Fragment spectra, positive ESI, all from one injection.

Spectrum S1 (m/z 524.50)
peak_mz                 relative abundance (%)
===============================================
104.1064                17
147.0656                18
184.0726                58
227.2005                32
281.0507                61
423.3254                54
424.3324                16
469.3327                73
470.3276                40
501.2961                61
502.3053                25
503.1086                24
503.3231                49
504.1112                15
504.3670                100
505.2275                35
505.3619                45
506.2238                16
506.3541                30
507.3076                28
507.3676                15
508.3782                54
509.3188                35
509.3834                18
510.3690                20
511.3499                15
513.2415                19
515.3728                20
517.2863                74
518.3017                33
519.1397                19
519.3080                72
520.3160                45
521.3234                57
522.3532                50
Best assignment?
Likely siloxane background ion. This scan alone may not settle the call. It comes off at 19.0 min.

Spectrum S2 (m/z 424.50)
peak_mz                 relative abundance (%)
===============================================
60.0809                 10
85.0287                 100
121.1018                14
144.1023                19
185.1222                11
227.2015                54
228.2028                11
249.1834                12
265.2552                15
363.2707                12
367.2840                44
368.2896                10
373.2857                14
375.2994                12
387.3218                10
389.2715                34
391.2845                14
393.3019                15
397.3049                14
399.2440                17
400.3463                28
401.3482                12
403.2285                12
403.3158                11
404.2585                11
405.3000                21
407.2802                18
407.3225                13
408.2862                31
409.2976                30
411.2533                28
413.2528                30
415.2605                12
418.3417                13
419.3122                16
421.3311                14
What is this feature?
Likely siloxane background ion. This scan alone may not settle the call. It comes off at 19.0 min.

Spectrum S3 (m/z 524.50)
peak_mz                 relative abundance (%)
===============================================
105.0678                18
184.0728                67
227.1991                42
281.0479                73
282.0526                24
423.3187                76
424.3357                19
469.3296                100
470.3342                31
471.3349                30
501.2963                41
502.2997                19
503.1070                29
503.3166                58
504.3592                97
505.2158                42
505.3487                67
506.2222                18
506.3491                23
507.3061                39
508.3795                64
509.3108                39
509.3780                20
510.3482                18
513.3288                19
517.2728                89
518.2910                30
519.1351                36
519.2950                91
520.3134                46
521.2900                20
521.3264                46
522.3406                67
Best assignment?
Likely siloxane background ion. This scan alone may not settle the call. It comes off at 19.0 min.

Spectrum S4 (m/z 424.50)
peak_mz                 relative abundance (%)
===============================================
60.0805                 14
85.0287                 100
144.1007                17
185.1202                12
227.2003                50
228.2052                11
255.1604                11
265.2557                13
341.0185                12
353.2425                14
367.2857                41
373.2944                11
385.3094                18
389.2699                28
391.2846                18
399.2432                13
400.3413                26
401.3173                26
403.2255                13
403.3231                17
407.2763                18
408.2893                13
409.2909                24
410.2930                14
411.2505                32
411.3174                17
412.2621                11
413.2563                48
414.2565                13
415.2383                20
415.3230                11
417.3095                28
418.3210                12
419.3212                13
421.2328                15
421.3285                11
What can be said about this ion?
Likely siloxane background ion. This scan alone may not settle the call. It comes off at 19.1 min.

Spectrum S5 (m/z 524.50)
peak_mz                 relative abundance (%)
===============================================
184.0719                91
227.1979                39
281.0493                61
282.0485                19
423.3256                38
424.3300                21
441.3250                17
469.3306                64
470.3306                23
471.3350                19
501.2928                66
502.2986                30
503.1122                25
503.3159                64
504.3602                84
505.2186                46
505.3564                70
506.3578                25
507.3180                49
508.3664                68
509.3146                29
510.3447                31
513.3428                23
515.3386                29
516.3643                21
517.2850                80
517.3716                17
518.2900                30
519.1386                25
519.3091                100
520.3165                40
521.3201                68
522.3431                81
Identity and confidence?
Likely siloxane background ion. This scan alone may not settle the call. It comes off at 19.1 min.

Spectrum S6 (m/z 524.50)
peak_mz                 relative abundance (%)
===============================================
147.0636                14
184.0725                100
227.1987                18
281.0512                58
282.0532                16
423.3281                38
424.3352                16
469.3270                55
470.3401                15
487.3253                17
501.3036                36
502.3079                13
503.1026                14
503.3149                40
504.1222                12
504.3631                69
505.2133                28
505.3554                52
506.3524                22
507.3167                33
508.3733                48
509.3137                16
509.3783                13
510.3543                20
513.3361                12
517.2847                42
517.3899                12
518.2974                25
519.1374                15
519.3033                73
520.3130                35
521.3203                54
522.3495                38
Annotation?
Likely siloxane background ion. This scan alone may not settle the call. It comes off at 19.1 min.

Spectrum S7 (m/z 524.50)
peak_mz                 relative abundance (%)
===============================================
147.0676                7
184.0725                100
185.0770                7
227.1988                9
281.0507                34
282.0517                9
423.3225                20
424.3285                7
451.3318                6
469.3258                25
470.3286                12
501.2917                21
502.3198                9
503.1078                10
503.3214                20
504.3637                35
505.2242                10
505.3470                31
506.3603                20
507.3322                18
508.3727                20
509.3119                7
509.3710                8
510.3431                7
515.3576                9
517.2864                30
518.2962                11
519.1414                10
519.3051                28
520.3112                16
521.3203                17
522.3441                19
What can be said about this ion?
Likely siloxane background ion. This scan alone may not settle the call. It comes off at 19.1 min.

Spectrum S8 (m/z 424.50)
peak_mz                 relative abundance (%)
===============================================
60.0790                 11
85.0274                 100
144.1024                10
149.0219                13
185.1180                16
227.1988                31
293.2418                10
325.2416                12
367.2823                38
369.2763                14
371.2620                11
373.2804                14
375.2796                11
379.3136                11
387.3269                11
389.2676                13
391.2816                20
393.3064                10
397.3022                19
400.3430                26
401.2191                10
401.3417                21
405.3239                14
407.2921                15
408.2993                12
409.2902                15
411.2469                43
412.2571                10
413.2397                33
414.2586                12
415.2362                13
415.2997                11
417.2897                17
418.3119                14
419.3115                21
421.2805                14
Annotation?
Likely siloxane background ion. This scan alone may not settle the call. It comes off at 19.1 min.

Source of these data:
Source: Homo sapiens
MS platform: TripleTOF 5600+
Study design: Serum metabolomics of patients with non-alcoholic steatohepatitis (NASH) and patients with hepatocellular carcinoma arising on a NASH background (NASH-HCC). The study looks for metabolites and pathways that separate the two groups.
Method: SWATH positive mode
Clinical group: NASH without carcinoma
Material: serum
Title: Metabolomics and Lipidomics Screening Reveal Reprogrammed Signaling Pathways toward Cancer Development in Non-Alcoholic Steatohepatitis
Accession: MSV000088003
